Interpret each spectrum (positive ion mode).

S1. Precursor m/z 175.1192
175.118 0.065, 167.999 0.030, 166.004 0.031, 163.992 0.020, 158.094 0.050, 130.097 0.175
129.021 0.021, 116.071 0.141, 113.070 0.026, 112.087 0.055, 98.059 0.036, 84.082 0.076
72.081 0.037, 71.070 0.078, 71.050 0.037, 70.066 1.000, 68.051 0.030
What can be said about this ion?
Likely Arginine, NC(N)=NCCCC(N)C(=O)O (C6H14N4O2, [M+H]+). Likely class: Carboxylic acids and derivatives. (p = 0.84). Elutes at 0.2 min.
Ranked candidates for C6H14N4O2 [M+H]+: Arginine, NC(N)=NCCCC(N)C(=O)O 84% | something else 16%
Peaks: 70.066: C4H8N+ | 84.082: C5H10N+ | 112.087: C5H10N3+ | 116.071: C5H10NO2+ | 130.097: C5H12N3O+ | 175.118: precursor

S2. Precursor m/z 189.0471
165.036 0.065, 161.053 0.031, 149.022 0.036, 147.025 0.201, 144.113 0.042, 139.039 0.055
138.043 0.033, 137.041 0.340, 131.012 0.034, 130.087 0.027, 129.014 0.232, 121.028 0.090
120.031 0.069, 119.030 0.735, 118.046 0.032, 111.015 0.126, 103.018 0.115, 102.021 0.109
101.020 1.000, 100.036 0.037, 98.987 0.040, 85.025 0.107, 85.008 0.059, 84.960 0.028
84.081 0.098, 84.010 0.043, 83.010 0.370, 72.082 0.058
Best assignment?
No confident formula. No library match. Elutes at 0.3 min.

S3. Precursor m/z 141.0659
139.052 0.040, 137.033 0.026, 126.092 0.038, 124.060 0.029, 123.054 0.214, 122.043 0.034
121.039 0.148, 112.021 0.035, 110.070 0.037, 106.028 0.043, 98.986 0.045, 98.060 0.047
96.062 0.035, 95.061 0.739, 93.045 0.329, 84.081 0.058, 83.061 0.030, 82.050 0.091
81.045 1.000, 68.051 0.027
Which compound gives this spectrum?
Likely formula C6H8N2O2 ([M+H]+, ion C6H9N2O2+). A better scan would help confirm this. (p = 0.92). Elutes at 0.3 min.
Ranked candidates for C6H8N2O2 [M+H]+: imidazole propionate, O=C(O)CCc1c[nH]cn1 32% | 1-hydroxy-3-(1H-imidazol-4-yl)propan-2-one, O=C(CO)Cc1c[nH]cn1 3% | something else 65%
Peaks: 81.045: C4H5N2+ | 93.045: C5H5N2+ | 95.061: C5H7N2+ | 98.060: C5H8NO+

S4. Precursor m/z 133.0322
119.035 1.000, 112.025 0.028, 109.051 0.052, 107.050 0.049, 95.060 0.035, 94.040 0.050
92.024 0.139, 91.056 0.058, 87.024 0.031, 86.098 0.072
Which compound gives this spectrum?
Best ion formula, uncertain: C5H9O2S+. Another ion of the same compound would help confirm this. Much of the strong signal is not assigned to this ion. Elutes at 0.3 min.

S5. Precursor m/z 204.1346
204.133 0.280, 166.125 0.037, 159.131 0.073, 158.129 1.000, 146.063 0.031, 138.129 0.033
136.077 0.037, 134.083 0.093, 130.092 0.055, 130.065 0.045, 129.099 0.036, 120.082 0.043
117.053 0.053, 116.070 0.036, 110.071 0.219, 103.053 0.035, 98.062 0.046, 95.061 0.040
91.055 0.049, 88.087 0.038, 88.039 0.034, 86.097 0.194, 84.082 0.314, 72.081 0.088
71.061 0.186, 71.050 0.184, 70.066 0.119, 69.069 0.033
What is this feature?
Likely formula C8H17N3O3 ([M+H]+, ion C8H18N3O3+). (p = 0.74). Elutes at 0.4 min.
Peaks: 70.066: C4H8N+ | 71.050: C4H7O+ | 71.061: C3H7N2+ | 72.081: C4H10N+ | 84.082: C5H10N+ | 86.097: C5H12N+ | 91.055: C7H7+ | 95.061: C5H7N2+ | 110.071: C5H8N3+ | 158.129: C7H16N3O+ | 204.133: precursor

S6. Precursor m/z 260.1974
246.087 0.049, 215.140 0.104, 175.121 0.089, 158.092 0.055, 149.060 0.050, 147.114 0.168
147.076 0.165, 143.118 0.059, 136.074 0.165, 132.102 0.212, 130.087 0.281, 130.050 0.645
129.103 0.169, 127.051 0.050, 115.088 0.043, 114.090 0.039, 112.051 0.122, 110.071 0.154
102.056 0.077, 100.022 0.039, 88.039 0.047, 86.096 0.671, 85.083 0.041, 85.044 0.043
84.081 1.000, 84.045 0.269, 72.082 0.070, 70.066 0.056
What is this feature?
[M+H]+ of C12H25N3O3; a weak lead is H-Lys-Leu-OH, CC(C)CC(NC(=O)C(N)CCCCN)C(=O)O or something close to it. Likely class: Carboxylic acids and derivatives. (p = 0.69). Elutes at 0.4 min.
Ranked candidates for C12H25N3O3 [M+H]+: Lysyl-Isoleucine, CCC(C)C(NC(=O)C(N)CCCCN)C(=O)O 9% | isoleucyl-lysine, CCC(C)C(N)C(=O)NC(CCCCN)C(=O)O 5% | H-Lys-Leu-OH, CC(C)CC(NC(=O)C(N)CCCCN)C(=O)O 5% | 6-amino-2-(2-aminohexanoylamino)hexanoic acid, CCCCC(N)C(=O)NC(CCCCN)C(=O)O 3% | something else 78%
Peaks: 70.066: C4H8N+ | 84.045: C4H6NO+ | 84.081: C5H10N+ | 86.096: C5H12N+ | 88.039: C3H6NO2+ | 102.056: C4H8NO2+ | 110.071: C5H8N3+ | 112.051: C4H6N3O+ | 127.051: C5H7N2O2+ | 129.103: C6H13N2O+ | 130.050: C5H8NO3+ | 130.087: C6H12NO2+ | 132.102: C6H14NO2+ | 143.118: C7H15N2O+ | 147.114: C6H15N2O2+ | 158.092: C6H12N3O2+ | 215.140: C10H19N2O3+

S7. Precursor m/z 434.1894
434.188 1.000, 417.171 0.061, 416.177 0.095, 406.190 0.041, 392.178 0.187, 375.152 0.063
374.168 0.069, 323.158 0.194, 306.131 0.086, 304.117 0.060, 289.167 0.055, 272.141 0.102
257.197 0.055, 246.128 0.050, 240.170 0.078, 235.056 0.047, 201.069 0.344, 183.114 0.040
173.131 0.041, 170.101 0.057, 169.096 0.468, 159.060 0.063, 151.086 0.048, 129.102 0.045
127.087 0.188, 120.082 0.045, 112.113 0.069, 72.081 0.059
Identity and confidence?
Likely formula C17H31N5O4S2 ([M+H]+, ion C17H32N5O4S2+). Likely class: Carboxylic acids and derivatives. (p = 0.83). Elutes at 0.6 min.
Peaks: 72.081: C4H10N+ | 112.113: C7H14N+ | 120.082: C8H10N+ | 127.087: C6H11N2O+ | 129.102: C6H13N2O+ | 151.086: C8H11N2O+ | 159.060: C6H11N2OS+ | 169.096: C6H11N5O+• | 183.114: C9H15N2O2+ | 235.056: C11H11N2O2S+ | 246.128: C10H20N3O2S+ | 257.197: C12H25N4O2+ | 304.117: C12H22N3O2S2+ | 306.131: C12H24N3O2S2+ | 323.158: C12H27N4O2S2+ | 374.168: C15H28N5O2S2+ | 375.152: C15H27N4O3S2+ | 392.178: C15H30N5O3S2+ | 434.188: precursor

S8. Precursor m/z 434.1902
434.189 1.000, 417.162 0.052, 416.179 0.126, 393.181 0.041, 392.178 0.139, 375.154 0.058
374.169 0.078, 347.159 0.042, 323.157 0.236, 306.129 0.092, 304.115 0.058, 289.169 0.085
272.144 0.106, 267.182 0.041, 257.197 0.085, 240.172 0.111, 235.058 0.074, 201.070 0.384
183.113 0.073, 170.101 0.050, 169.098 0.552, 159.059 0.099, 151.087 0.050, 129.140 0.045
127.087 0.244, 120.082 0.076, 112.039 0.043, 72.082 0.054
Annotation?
Likely formula C17H31N5O4S2 ([M+H]+, ion C17H32N5O4S2+). Likely class: Carboxylic acids and derivatives. (p = 0.84). Elutes at 0.6 min.
Peaks: 72.082: C4H10N+ | 112.039: C5H6NO2+ | 120.082: C8H10N+ | 127.087: C6H11N2O+ | 129.140: C7H17N2+ | 151.087: C8H11N2O+ | 159.059: C6H11N2OS+ | 169.098: C8H13N2O2+ | 183.113: C9H15N2O2+ | 240.172: C12H22N3O2+ | 257.197: C12H25N4O2+ | 267.182: C13H23N4O2+ | 272.144: C12H22N3O2S+ | 289.169: C12H25N4O2S+ | 304.115: C12H22N3O2S2+ | 306.129: C15H20N3O2S+ | 323.157: C12H27N4O2S2+ | 347.159: C14H27N4O2S2+ | 374.169: C15H28N5O2S2+ | 375.154: C15H27N4O3S2+ | 392.178: C15H30N5O3S2+ | 416.179: C17H30N5O3S2+ | 417.162: C17H29N4O4S2+ | 434.189: precursor

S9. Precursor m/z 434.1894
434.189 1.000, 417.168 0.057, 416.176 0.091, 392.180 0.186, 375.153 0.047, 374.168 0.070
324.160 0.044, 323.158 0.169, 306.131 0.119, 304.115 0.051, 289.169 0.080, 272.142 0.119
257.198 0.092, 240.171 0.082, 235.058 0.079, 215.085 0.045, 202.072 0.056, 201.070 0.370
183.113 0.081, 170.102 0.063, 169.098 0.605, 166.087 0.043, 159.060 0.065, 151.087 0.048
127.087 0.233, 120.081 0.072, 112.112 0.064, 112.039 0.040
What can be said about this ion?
Likely formula C17H31N5O4S2 ([M+H]+, ion C17H32N5O4S2+). Likely class: Carboxylic acids and derivatives. (p = 0.85). Elutes at 0.7 min.
Peaks: 112.039: C5H6NO2+ | 112.112: C7H14N+ | 120.081: C8H10N+ | 127.087: C6H11N2O+ | 151.087: C8H11N2O+ | 159.060: C6H11N2OS+ | 166.087: C9H12NO2+ | 169.098: C8H13N2O2+ | 183.113: C9H15N2O2+ | 240.171: C12H22N3O2+ | 257.198: C12H25N4O2+ | 272.142: C12H22N3O2S+ | 289.169: C12H25N4O2S+ | 304.115: C12H22N3O2S2+ | 306.131: C12H24N3O2S2+ | 323.158: C12H27N4O2S2+ | 374.168: C15H28N5O2S2+ | 375.153: C15H27N4O3S2+ | 392.180: C15H30N5O3S2+ | 434.189: precursor

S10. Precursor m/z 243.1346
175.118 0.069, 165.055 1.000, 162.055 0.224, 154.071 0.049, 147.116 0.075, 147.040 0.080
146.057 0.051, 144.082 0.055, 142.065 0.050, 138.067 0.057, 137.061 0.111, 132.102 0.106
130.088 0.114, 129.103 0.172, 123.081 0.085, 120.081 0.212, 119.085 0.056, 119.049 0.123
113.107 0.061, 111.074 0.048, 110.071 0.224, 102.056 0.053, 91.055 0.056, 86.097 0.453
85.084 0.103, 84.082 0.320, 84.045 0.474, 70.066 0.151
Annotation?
Best ion formula, uncertain: C11H19N2O4+. (p = 0.74). Elutes at 0.9 min.
Peaks: 70.066: C4H8N+ | 84.045: C4H6NO+ | 86.097: C5H12N+ | 91.055: C7H7+ | 102.056: C4H8NO2+ | 113.107: C6H13N2+ | 119.049: C8H7O+ | 120.081: C8H10N+ | 123.081: C8H11O+ | 129.103: C6H13N2O+ | 130.088: C6H12NO2+ | 132.102: C6H14NO2+ | 137.061: C8H9O2+ | 147.040: C4H7N2O4+ | 162.055: C9H8NO2+ | 165.055: C9H9O3+

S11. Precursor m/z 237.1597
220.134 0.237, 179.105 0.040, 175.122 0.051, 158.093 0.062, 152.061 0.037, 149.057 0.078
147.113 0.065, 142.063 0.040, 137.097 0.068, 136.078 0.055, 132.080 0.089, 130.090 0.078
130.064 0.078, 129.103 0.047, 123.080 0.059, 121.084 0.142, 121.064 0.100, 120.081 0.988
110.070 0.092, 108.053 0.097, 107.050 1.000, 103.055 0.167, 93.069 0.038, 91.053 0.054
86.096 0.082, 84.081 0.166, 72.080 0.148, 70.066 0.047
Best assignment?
Tentatively N-(4-aminobutyl)-3-(4-hydroxyphenyl)propanimidic acid, NCCCCNC(=O)CCc1ccc(O)cc1 (C13H20N2O2, [M+H]+). (p = 0.53). Elutes at 1.0 min.
Ranked candidates for C13H20N2O2 [M+H]+: N-(4-aminobutyl)-3-(4-hydroxyphenyl)propanimidic acid, NCCCCNC(=O)CCc1ccc(O)cc1 53% | N-(4-aminobutyl)-3-(2-hydroxyphenyl)propanamide, NCCCCNC(=O)CCc1ccccc1O 3% | something else 44%
Peaks: 70.066: C4H8N+ | 72.080: C4H10N+ | 84.081: C5H10N+ | 86.096: C5H12N+ | 103.055: C8H7+ | 107.050: C7H7O+ | 120.081: C8H10N+ | 121.064: C8H9O+ | 123.080: C8H11O+ | 129.103: C6H13N2O+ | 137.097: C9H13O+ | 147.113: C6H15N2O2+ | 220.134: C13H18NO2+

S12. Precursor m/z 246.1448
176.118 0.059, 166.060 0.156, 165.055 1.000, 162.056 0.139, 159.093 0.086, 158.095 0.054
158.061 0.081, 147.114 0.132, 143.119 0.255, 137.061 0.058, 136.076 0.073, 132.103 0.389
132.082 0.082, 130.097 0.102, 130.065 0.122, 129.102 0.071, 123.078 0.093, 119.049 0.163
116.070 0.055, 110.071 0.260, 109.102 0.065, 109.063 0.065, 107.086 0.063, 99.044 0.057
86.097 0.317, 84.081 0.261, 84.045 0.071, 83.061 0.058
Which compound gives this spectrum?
Small ions: 143.119 C7H15N2O+, 132.103 C6H14NO2+, 130.097 C5H12N3O+, 116.070 C5H10NO2+, 110.071 C5H8N3+, 86.097 C5H12N+, 84.081 C5H10N+, 84.045 C4H6NO+, 83.061 C4H7N2+. No confident formula. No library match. Elutes at 1.0 min.

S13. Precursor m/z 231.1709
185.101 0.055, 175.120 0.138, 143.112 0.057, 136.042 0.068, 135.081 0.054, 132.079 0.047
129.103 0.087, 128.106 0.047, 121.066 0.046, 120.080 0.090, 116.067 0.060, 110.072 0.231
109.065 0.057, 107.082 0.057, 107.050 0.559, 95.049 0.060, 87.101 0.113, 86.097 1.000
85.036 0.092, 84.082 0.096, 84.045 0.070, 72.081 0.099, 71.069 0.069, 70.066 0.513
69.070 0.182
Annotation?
Likely formula C11H22N2O3 ([M+H]+, ion C11H23N2O3+). Likely class: Carboxylic acids and derivatives. (p = 0.81). Elutes at 1.0 min.
Ranked candidates for C11H22N2O3 [M+H]+: H-Ile-Val-OH, CCC(C)C(N)C(=O)NC(C(=O)O)C(C)C 13% | 2-[(2-amino-3-methylpentanoyl)amino]pentanoic acid, CCCC(NC(=O)C(N)C(C)CC)C(=O)O (in silico) 6% | Leucylvaline, CC(C)CC(N)C(=O)NC(C(=O)O)C(C)C 4% | something else 77%
Peaks: 69.070: C5H9+ | 70.066: C4H8N+ | 72.081: C4H10N+ | 84.045: C4H6NO+ | 86.097: C5H12N+ | 95.049: C6H7O+ | 107.050: C7H7O+ | 107.082: C3H11N2O2+ | 109.065: C7H9O+ | 129.103: C6H13N2O+ | 135.081: C9H11O+

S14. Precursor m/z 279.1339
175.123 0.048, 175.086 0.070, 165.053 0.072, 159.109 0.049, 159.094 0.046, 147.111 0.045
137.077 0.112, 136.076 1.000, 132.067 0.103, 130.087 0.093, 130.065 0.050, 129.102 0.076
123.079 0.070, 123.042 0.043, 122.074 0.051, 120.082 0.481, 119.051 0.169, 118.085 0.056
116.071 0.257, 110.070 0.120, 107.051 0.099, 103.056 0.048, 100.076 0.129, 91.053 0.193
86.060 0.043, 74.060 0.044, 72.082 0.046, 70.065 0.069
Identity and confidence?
[M+H]+ of C14H18N2O4; a weak lead is tyrosyl-proline, NC(Cc1ccc(O)cc1)C(=O)N1CCCC1C(=O)O or something close to it. Likely class: Carboxylic acids and derivatives. (p = 0.64). Elutes at 1.2 min.
Ranked candidates for C14H18N2O4 [M+H]+: tyrosyl-proline, NC(Cc1ccc(O)cc1)C(=O)N1CCCC1C(=O)O 64% | NC(Cc1ccccc1)C(=O)N1CC(O)CC1C(=O)O 4% | something else 32%
Peaks: 70.065: C4H8N+ | 74.060: C3H8NO+ | 86.060: C4H8NO+ | 100.076: C5H10NO+ | 116.071: C5H10NO2+ | 120.082: C8H10N+ | 129.102: C6H13N2O+ | 130.065: C9H8N+ | 130.087: C6H12NO2+ | 136.076: C8H10NO+ | 175.123: C11H15N2+

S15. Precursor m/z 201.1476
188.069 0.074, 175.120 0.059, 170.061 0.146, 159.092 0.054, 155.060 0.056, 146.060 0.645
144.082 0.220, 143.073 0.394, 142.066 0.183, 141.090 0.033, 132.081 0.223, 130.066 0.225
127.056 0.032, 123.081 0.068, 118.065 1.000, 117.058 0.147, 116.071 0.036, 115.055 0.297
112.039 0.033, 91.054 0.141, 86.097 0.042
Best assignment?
No confident formula. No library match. Elutes at 1.3 min.

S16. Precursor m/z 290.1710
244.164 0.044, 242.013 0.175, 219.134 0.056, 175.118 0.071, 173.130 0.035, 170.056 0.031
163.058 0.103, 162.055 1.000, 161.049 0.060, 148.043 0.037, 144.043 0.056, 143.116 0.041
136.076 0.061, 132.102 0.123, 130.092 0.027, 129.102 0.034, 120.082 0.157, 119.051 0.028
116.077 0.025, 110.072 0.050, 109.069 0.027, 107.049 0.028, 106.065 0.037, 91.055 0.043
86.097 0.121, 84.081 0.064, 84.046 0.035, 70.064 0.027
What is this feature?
Likely formula C12H23N3O5 ([M+H]+, ion C12H24N3O5+). (p = 0.79). Elutes at 1.4 min.
Ranked candidates for C12H23N3O5 [M+H]+: Ser-Ala-Ile, CCC(C)C(NC(=O)C(C)NC(=O)C(N)CO)C(=O)O 6% | Ser-Ala-Leu, CC(C)CC(NC(=O)C(C)NC(=O)C(N)CO)C(=O)O 5% | something else 89%
Peaks: 84.081: C5H10N+ | 86.097: C5H12N+ | 91.055: C7H7+ | 110.072: C5H8N3+ | 120.082: C8H10N+ | 132.102: C6H14NO2+ | 136.076: C8H10NO+ | 162.055: C9H8NO2+ | 219.134: C9H19N2O4+

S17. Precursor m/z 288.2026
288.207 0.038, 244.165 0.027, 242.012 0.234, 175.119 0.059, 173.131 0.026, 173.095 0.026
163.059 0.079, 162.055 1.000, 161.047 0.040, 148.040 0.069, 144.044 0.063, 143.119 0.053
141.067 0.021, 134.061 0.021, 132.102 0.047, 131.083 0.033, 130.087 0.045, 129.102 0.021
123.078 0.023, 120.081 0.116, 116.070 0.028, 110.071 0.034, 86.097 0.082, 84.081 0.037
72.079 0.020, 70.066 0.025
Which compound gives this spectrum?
Small ions: 143.119 C7H15N2O+, 86.097 C5H12N+. No confident formula. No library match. Elutes at 1.5 min.

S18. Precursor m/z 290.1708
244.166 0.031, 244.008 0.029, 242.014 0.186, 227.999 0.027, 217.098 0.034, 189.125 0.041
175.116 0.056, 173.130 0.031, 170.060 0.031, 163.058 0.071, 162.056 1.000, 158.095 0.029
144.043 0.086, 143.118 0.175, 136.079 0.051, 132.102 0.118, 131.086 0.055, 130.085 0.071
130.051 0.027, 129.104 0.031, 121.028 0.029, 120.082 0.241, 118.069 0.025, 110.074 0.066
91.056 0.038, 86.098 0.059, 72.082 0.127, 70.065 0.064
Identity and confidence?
Likely formula C12H23N3O5 ([M+H]+, ion C12H24N3O5+). (p = 0.78). Elutes at 1.6 min.
Ranked candidates for C12H23N3O5 [M+H]+: Ser-Ala-Ile, CCC(C)C(NC(=O)C(C)NC(=O)C(N)CO)C(=O)O 6% | Ser-Ala-Leu, CC(C)CC(NC(=O)C(C)NC(=O)C(N)CO)C(=O)O 5% | something else 89%
Peaks: 70.065: C4H8N+ | 72.082: C4H10N+ | 86.098: C5H12N+ | 120.082: C8H10N+ | 131.086: C10H11+ | 132.102: C6H14NO2+ | 143.118: C7H15N2O+ | 162.056: C9H8NO2+ | 189.125: C8H17N2O3+

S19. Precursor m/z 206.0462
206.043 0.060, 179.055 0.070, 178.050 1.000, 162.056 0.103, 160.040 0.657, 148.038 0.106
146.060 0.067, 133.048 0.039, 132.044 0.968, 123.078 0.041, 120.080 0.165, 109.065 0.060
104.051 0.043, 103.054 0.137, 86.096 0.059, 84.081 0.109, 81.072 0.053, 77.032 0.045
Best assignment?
Best ion formula, uncertain: C10H8NO4+. A better scan would help confirm this. (p = 0.67). Elutes at 1.7 min.
Ranked candidates for C10H7NO4 [M+H]+: xanthurenic acid, O=C(O)c1cc(O)c2cccc(O)c2n1 40% | something else 60%
Peaks: 103.054: C8H7+ | 160.040: C9H6NO2+ | 162.056: C9H8NO2+ | 178.050: C9H8NO3+

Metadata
Species: Mus musculus
Mass spectrometer: maXis
Preparation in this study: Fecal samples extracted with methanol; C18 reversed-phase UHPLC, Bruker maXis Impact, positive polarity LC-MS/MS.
Material: feces
Extract: methanol
Method: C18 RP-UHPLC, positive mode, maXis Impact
Dataset: SEED Mouse Fecal
